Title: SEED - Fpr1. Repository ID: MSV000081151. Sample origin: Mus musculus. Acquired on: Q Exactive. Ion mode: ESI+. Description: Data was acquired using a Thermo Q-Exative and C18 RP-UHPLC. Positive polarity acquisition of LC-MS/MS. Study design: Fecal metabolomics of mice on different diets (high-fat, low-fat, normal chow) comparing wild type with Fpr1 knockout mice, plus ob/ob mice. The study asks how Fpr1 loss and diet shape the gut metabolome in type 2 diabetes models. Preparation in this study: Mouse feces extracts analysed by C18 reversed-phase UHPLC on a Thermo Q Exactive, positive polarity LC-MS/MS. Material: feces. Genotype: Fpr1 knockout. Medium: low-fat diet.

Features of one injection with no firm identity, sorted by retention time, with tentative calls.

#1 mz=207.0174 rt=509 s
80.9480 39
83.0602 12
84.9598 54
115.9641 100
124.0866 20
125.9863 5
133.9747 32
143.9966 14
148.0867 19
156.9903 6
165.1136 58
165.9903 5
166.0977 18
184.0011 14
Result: Likely inorganic or metal-containing ion. A better scan would help confirm this.

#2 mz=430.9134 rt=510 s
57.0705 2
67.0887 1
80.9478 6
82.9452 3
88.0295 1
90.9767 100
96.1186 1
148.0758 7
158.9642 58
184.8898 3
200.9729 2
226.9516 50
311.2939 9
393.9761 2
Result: Reads as salt cluster ion (C6H6O12Na7+).

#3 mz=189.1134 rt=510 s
87.0443 12
107.9669 3
118.9494 7
120.0558 4 C6H6N3+
121.9728 10
130.0868 7
147.0666 9 C7H7N4+
147.0916 4 C9H11N2+
148.0870 18 C8H10N3+
149.0821 4 C7H9N4+
162.1028 8 C9H12N3+
172.0873 8 C10H10N3+
173.0822 4 C9H9N4+
189.1137 100 C10H13N4+ (precursor)
Result: Best ion formula, uncertain: C10H13N4+.

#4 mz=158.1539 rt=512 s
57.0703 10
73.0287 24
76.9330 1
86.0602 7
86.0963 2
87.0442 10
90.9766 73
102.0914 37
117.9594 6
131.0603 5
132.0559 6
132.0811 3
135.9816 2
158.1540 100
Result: Best ion formula, uncertain: C9H20NO+.

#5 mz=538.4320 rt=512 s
57.0704 17 C4H9+
71.0858 29 C5H11+
73.0286 67 C3H5O2+
80.9479 10
85.1012 17 C6H13+
89.0596 100
90.9768 11
107.9666 8
133.0859 42
177.1123 10
184.8886 12
282.2780 35
283.1740 26
283.2818 10
Result: Ion C28H60NO8+, likely [M+NH4]+ of C28H56O8; structure open.
Possible structures for C28H56O8 [M+NH4]+ (probability): CCCCCCCCCCCCCCCC(=O)OCCOCCOCCOCCOCCOCCO 0.15; none of these 0.85

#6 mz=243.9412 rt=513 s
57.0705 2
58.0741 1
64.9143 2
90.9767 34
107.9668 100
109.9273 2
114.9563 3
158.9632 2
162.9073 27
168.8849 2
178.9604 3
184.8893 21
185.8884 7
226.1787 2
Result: Likely inorganic or metal-containing ion.

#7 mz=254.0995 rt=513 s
86.0602 3
87.0441 63 C4H7O2+
88.0473 1
101.0598 4
172.0968 100 C8H14NO3+
173.1005 5
185.8891 5
186.1123 8 C9H16NO3+
194.0785 4 C8H13NNaO3+
254.0980 12 C10H17NNaO5+ (precursor)
Result: Tentatively 2-[acetyl(2-acetyloxyethyl)amino]ethyl acetate, CC(=O)OCCN(CCOC(C)=O)C(C)=O (C10H17NO5, [M+Na]+). Likely class: Carboxylic acids and derivatives.
Possible structures for C10H17NO5 [M+Na]+ (probability): 2-[acetyl(2-acetyloxyethyl)amino]ethyl acetate, CC(=O)OCCN(CCOC(C)=O)C(C)=O 0.65; none of these 0.35

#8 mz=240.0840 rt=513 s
73.0287 6 C3H5O2+
86.0603 2
87.0441 71 C4H7O2+
89.0596 2
90.9766 11
102.8550 2
148.9765 2
158.0812 29 C7H12NO3+
172.0968 100 C8H14NO3+
190.1174 2
199.0980 2
223.0978 2
223.2053 2
240.0848 8 C9H15NNaO5+ (precursor)
Result: Ion C9H15NNaO5+, likely [M+Na]+ of C9H15NO5; structure open. This ion alone may not settle the call.

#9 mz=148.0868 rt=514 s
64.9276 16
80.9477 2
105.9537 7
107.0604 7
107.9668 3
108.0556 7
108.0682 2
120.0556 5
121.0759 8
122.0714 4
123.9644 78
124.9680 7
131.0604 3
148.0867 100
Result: Best ion formula, uncertain: C8H10N3+.

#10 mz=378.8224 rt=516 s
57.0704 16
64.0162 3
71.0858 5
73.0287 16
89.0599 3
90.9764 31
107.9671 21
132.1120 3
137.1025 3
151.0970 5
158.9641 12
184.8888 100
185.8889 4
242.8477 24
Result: Likely inorganic or metal-containing ion.

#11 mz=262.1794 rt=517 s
52.0361 3
52.0732 3
57.0702 7 C4H9+
58.0656 31 C3H8N+
80.9479 39
87.0443 8 C4H7O2+
90.9763 4
137.9062 3
172.0964 4
189.0914 8 C12H13O2+
216.8290 4
236.0966 4
236.2163 3
262.1793 100 C16H24NO2+ (precursor)
Result: Best ion formula, uncertain: C16H24NO2+. A better scan would help confirm this.
Possible structures for C16H25NO3 [M+H-H2O]+ (probability): Axomadol, COc1cccc(C2(O)CC(O)CCC2CN(C)C)c1 0.25; none of these 0.75

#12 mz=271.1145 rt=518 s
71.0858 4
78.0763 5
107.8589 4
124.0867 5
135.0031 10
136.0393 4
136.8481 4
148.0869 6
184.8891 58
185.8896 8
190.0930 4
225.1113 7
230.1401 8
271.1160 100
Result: Fragments with one fitting formula: 124.0867 C6H10N3+, 71.0858 C5H11+. No formula scored well. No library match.

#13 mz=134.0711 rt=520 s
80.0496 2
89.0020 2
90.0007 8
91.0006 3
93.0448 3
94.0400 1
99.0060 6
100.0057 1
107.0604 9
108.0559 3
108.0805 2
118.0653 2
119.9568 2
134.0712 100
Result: Best ion formula, uncertain: C7H8N3+.

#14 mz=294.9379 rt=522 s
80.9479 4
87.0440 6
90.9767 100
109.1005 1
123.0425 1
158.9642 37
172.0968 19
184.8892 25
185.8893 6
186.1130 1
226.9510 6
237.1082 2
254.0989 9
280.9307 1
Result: Likely inorganic or metal-containing ion.

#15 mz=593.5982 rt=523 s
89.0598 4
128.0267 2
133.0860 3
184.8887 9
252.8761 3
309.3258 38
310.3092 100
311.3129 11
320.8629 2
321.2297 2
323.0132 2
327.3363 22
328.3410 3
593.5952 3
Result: The ion is C38H77N2O2+.

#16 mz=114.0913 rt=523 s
56.0500 15 C3H6N+
58.0656 10 C3H8N+
59.0608 10
68.0498 11 C4H6N+
69.0451 10
70.0654 16 C4H8N+
71.0294 12
72.0810 27 C4H10N+
74.0603 58 C3H8NO+
85.0760 10
95.0604 77
96.0445 19
96.0809 11 C6H10N+
114.0914 100 C6H12NO+ (precursor)
Result: Ion C6H12NO+, likely [M+H]+ of C6H11NO; structure open.

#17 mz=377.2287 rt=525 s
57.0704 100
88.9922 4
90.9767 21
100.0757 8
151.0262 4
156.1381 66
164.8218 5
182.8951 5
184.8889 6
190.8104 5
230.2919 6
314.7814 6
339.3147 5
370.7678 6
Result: Fragments with one fitting formula: 156.1381 C9H18NO+, 100.0757 C5H10NO+, 57.0704 C4H9+. Ranked ion formulas (unconfirmed): C17H33N2O7+ 0.10. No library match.

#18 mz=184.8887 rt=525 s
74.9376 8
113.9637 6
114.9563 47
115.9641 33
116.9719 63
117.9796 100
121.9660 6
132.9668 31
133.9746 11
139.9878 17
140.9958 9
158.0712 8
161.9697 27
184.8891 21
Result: Likely inorganic or metal-containing ion.

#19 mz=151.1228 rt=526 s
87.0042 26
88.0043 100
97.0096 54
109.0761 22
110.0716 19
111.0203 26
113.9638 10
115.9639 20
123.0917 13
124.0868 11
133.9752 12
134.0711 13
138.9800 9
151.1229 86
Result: Best ion formula, uncertain: C9H15N2+. This spectrum alone may not be enough to confirm it.

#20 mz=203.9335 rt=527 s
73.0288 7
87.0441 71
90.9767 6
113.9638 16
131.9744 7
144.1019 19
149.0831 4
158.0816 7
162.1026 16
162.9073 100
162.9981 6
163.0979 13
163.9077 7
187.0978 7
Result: No formula scored well. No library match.

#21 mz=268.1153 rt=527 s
73.0286 4 C3H5O2+
80.9477 3
87.0441 33 C4H7O2+
90.9767 100
98.9842 5
101.0597 53 C5H9O2+
158.9641 29
172.0969 57 C8H14NO3+
172.9774 3
173.0990 2
186.1124 77 C9H16NO3+
200.8616 7
208.0938 2
268.1134 16 C11H19NNaO5+ (precursor)
Result: Ion C11H19NNaO5+, likely [M+Na]+ of C11H19NO5; structure open. Likely class: Carboxylic acids and derivatives. This ion alone may not settle the call.

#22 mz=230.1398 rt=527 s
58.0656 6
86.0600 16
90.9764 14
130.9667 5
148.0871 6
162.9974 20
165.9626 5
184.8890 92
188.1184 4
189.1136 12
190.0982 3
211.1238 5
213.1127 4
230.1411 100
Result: Best ion formula, uncertain: C12H16N5+. This spectrum alone may not be enough to confirm it.

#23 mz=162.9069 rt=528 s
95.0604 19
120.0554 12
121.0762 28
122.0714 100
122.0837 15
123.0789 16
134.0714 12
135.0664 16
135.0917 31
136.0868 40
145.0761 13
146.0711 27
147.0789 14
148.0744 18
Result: No formula scored well. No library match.

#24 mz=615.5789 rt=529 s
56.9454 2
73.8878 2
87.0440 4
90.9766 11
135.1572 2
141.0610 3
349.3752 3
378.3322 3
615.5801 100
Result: The ion is C38H76N2NaO2+. This ion alone may not settle the call.

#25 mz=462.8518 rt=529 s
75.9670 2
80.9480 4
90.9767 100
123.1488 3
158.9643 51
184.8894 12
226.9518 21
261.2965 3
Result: Reads as salt cluster ion (C4H8O10Cl2Na6K+).

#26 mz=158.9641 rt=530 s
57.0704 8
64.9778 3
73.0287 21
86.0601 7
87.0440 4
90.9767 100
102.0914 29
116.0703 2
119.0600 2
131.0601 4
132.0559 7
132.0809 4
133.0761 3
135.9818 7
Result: Likely inorganic or metal-containing ion. A better scan would help confirm this.

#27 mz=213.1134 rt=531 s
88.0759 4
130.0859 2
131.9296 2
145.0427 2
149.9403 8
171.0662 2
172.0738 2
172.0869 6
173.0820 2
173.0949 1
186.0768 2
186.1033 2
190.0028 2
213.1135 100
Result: Best ion formula, uncertain: C12H13N4+. A better scan would help confirm this.

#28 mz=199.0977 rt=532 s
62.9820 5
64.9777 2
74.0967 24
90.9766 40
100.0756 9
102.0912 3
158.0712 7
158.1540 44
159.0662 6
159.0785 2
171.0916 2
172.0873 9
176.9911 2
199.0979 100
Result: Losses from the precursor: HCN to 172.0873. Fragments with one fitting formula: 171.0916 C11H11N2+, 159.0662 C8H7N4+, 158.0712 C9H8N3+. No formula scored well. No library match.

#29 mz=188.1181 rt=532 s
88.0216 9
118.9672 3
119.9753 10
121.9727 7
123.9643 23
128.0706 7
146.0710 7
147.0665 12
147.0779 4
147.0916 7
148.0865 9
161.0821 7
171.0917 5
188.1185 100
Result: Best ion formula, uncertain: C11H14N3+. This spectrum alone may not be enough to confirm it.
